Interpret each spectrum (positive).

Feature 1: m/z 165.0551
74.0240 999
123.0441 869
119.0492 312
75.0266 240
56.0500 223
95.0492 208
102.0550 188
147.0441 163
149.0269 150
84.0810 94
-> Composition C9H9O3+; not identified further. Some main peaks are unassigned, so the spectrum may be mixed. Observed at 0.3 min.

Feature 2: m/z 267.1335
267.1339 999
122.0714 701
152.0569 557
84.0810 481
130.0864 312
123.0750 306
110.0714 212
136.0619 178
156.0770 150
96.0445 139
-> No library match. No formula scored well. Fragments with one fitting formula: 84.0810 C5H10N+. Observed at 0.3 min.

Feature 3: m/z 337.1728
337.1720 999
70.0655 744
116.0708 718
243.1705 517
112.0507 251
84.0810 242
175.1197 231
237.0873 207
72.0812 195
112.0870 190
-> Ion formula probably C12H25N4O7+. This ion alone may not settle the call. Estimated probability 0.69. Observed at 0.3 min.
Annotated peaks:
  70.0655 C4H8N+
  72.0812 C4H10N+
  84.0810 C5H10N+
  112.0507 C4H6N3O+
  112.0870 C5H10N3+
  116.0708 C5H10NO2+
  175.1197 C6H15N4O2+ (loss of C6H10O5)
  237.0873 C11H13N2O4+ (loss of CH12N2O3)
  337.1720 precursor

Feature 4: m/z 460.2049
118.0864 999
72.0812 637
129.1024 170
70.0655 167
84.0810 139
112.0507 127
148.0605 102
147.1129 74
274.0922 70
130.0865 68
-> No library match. No formula scored well. Fragments with one fitting formula: 118.0864 C5H12NO2+, 84.0810 C5H10N+, 72.0812 C4H10N+, 70.0655 C4H8N+. Observed at 0.3 min.

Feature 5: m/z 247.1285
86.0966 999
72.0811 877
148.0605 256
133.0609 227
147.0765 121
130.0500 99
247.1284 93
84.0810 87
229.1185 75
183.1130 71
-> Likely Val-Glu, CC(C)C(N)C(=O)NC(CCC(=O)O)C(=O)O or a close isomer (C10H18N2O5, [M+H]+). Likely class: Carboxylic acids and derivatives. Estimated probability 0.71. Observed at 0.4 min.
Annotated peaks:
  72.0811 C4H10N+ (loss of C6H9NO5)
  84.0810 C5H10N+ (loss of C5H9NO5)
  86.0966 C5H12N+ (loss of C5H7NO5)
  130.0500 C5H8NO3+ (loss of C5H11NO2)
  133.0609 C4H9N2O3+ (loss of C6H10O2)
  147.0765 C5H11N2O3+ (loss of C5H8O2)
  148.0605 C5H10NO4+ (loss of C5H9NO)
  183.1130 C9H15N2O2+ (loss of CH2O2 + H2O)
  229.1185 C10H17N2O4+ (loss of H2O)
  247.1284 precursor
Chance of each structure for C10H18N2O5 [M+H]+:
  Val-Glu, CC(C)C(N)C(=O)NC(CCC(=O)O)C(=O)O 71%
  other 29%

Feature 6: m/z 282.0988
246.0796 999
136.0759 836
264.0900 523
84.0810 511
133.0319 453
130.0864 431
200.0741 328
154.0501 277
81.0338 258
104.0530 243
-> Likely formula C10H19NO6S ([M+H]+, ion C10H20NO6S+). Estimated probability 0.85. Observed at 0.4 min.
Annotated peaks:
  81.0338 C5H5O+
  84.0810 C5H10N+ (loss of C5H10O6S)
  104.0530 C4H10NS+ (loss of C6H10O6)
  130.0864 C6H12NO2+ (loss of C4H8O4S)
  133.0319 C5H9O2S+ (loss of C5H11NO4)
  136.0759 C8H10NO+ (loss of C2H10O5S)
  154.0501 C7H8NO3+ (loss of C3H12O3S)
  200.0741 C9H14NO2S+ (loss of CH6O4)
  246.0796 C10H16NO4S+ (loss of 2 H2O)
  264.0900 C10H18NO5S+ (loss of H2O)
Chance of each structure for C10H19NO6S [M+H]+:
  CSCCC(NCC(=O)C(O)C(O)CO)C(=O)O 12%
  other 88%

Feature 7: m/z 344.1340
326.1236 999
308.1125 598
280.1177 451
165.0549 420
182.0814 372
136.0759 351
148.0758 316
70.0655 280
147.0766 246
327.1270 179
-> Likely N-Fructosyl tyrosine, O=C(O)C(Cc1ccc(O)cc1)NCC1(O)OC(CO)C(O)C1O or a close isomer (C15H21NO8, [M+H]+). Likely class: Carboxylic acids and derivatives. Estimated probability 0.88. Observed at 0.4 min.
Annotated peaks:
  70.0655 C4H8N+
  136.0759 C8H10NO+
  148.0758 C9H10NO+ (loss of C6H12O7)
  165.0549 C9H9O3+ (loss of C6H13NO5)
  182.0814 C9H12NO3+ (loss of C6H10O5)
  280.1177 C14H18NO5+ (loss of CH2O2 + H2O)
  308.1125 C15H18NO6+ (loss of 2 H2O)
  326.1236 C15H20NO7+ (loss of H2O)
Chance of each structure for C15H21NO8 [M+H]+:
  N-Fructosyl tyrosine, O=C(O)C(Cc1ccc(O)cc1)NCC1(O)OC(CO)C(O)C1O 27%
  N-(1-deoxy-fructopyranos-1-yl)-tyrosine betaine, O=C(O)C(Cc1ccc(O)cc1)NCC1(O)OCC(O)C(O)C1O 15%
  O=C(O)C(Cc1ccc(O)cc1)NCC(=O)C(O)C(O)C(O)CO 3%
  other 55%

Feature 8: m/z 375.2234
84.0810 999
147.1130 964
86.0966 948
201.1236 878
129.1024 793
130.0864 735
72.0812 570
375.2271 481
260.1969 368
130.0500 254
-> Likely formula C16H30N4O6 ([M+H]+, ion C16H31N4O6+). Likely class: Polypeptides. Estimated probability 0.90. Observed at 0.4 min.
Annotated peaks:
  72.0812 C4H10N+
  84.0810 C5H10N+
  86.0966 C5H12N+
  129.1024 C6H13N2O+
  130.0500 C5H8NO3+
  130.0864 C6H12NO2+
  147.1130 C6H15N2O2+
  201.1236 C9H17N2O3+ (loss of C7H14N2O3)
  260.1969 C12H26N3O3+ (loss of C4H5NO3)
  375.2271 precursor
Chance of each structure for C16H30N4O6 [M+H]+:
  aspartylleucyllysine, CC(C)CC(NC(=O)C(N)CC(=O)O)C(=O)NC(CCCCN)C(=O)O 27%
  aspartylisoleucyllysine, CCC(C)C(NC(=O)C(N)CC(=O)O)C(=O)NC(CCCCN)C(=O)O 6%
  leucylaspartyllysine, CC(C)CC(N)C(=O)NC(CC(=O)O)C(=O)NC(CCCCN)C(=O)O 4%
  other 63%

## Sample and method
Species: Mus musculus
MS platform: Q Exactive
Preparation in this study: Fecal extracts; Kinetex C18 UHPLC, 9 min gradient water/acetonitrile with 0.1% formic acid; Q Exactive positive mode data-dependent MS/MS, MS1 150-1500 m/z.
Study design: Male C57BL/6N mice were exposed to five days of sleep disruption followed by recovery sleep, and fecal metabolomes were compared with control mice at baseline and at days 2 and 4 of recovery. The study asks whether sleep disruption changes the fecal metabolome and microbiome.
Strain: C57BL/6N
Material: feces
Method: C18 UHPLC, Q Exactive, positive mode
Dataset: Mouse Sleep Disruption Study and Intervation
